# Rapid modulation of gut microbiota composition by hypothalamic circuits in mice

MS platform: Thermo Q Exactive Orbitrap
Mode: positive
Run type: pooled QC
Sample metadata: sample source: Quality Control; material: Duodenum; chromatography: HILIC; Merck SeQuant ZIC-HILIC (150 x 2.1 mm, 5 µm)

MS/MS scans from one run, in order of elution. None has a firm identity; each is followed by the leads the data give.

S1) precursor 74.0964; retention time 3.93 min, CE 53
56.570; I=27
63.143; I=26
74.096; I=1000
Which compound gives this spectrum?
Ion formula C4H12N+; adduct and structure open. This scan alone may not settle the call.

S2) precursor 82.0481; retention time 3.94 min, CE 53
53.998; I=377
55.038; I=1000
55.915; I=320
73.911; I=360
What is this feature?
Ion formula C4H5N2+; adduct and structure open. The selected precursor is its M+1 isotope peak.

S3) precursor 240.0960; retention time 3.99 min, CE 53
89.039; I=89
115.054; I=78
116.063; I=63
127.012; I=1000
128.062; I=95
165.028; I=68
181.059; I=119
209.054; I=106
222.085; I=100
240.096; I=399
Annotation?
Ion formula C13H17ClNO+; adduct and structure open. The selected precursor is its M+2 isotope peak.

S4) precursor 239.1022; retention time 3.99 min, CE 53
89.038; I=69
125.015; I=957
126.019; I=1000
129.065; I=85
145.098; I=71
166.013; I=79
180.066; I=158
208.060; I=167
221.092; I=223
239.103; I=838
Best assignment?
Ion formula C13H17ClNO+; adduct and structure open. The selected precursor is its M+1 isotope peak.

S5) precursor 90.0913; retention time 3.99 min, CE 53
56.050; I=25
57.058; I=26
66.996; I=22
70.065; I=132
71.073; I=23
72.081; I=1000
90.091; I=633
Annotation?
Likely Dimethylethanolamine, CN(C)CCO (C4H11NO, [M+H]+). Likely class: Organonitrogen compounds.
Annotated peaks: 72.081 C4H10N+ (loss of H2O); 90.091 C4H12NO+ (precursor)
Chance of each structure for C4H11NO [M+H]+: 77% Dimethylethanolamine, CN(C)CCO; 23% none of these

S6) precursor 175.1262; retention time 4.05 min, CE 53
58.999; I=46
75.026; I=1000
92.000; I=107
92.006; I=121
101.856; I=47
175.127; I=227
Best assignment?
Ion C8H19N2S+, likely [M+H]+ of C8H18N2S; structure open. This scan alone may not settle the call.
Annotated peaks: 75.026 C3H7S+; 175.127 C8H19N2S+ (precursor)

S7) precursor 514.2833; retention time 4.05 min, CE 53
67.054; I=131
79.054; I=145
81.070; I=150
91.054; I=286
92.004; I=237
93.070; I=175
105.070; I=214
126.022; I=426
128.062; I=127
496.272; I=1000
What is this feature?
Tentative composition C26H44NO7S+. This scan alone may not settle the call.
Annotated peaks: 67.054 C5H7+; 79.054 C6H7+; 81.070 C6H9+; 91.054 C7H7+; 93.070 C7H9+; 105.070 C8H9+; 126.022 C2H8NO3S+; 128.062 C10H8+•; 496.272 C26H42NO6S+ (loss of H2O)

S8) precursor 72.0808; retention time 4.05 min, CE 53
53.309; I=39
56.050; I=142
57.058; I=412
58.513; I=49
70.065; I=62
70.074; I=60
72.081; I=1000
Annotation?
Ion formula C4H10N+; adduct and structure open.
Annotated peaks: 56.050 C3H6N+ (loss of CH4)
